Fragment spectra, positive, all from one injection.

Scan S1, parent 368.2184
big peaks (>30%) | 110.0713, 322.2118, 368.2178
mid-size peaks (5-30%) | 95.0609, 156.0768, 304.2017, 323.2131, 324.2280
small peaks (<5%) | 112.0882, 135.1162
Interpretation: Likely formula C18H29N3O5 ([M+H]+, ion C18H30N3O5+). Observed at 3.1 min.
Peaks:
- 368.2178: precursor
- 324.2280: C17H30N3O3+ (CO2 lost)
- 304.2017: C17H26N3O2+ (CH2O2 + H2O lost)
- 156.0768: C6H10N3O2+
- 135.1162: C10H15+
- 110.0713: C5H8N3+
- 95.0609: C5H7N2+
Candidates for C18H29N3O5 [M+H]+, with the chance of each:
- O=C(O)CCCCCCCCCCC(=O)NC(Cc1cnc[nH]1)C(=O)O (in silico): 0.21
- other: 0.79

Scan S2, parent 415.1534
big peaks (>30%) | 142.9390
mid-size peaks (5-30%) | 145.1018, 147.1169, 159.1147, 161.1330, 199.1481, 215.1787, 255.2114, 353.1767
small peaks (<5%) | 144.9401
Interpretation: Small ions: 161.1330 C12H17+, 147.1169 C11H15+, 145.1018 C11H13+. Formula: undetermined. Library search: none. Observed at 5.2 min.

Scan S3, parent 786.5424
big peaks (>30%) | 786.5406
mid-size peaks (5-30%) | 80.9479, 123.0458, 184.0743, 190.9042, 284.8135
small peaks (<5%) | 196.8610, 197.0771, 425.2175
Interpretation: Tentative composition C46H77NO7P+. A better scan would help confirm this. Observed at 10.1 min.

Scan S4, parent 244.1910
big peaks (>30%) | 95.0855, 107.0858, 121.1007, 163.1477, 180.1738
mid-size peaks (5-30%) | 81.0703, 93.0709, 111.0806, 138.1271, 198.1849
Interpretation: Likely formula C13H25NO3 ([M+H]+, ion C13H26NO3+). Observed at 5.1 min.
Peaks:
- 198.1849: C12H24NO+ (CH2O2 lost)
- 163.1477: C12H19+ (CH7NO3 lost)
- 138.1271: C9H16N+
- 121.1007: C9H13+
- 111.0806: C7H11O+
- 107.0858: C8H11+
- 95.0855: C7H11+
- 93.0709: C7H9+
- 81.0703: C6H9+
Candidates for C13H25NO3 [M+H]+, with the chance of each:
- 13-amino-13-oxotridecanoic acid, NC(=O)CCCCCCCCCCCC(=O)O (in silico): 0.14
- other: 0.86

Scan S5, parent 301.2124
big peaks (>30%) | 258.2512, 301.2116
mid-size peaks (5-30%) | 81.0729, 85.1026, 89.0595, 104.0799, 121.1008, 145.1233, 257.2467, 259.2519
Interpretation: Tentative composition C15H29N2O4+. This spectrum alone may not be enough to confirm it. Observed at 8.9 min.

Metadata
Source: Homo sapiens
MS platform: maXis
Preparation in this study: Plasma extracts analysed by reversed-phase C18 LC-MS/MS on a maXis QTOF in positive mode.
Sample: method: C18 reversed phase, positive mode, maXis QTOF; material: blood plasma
Title: ONR - Human-Plasma - QTOF
Keywords: human, plasma
Repository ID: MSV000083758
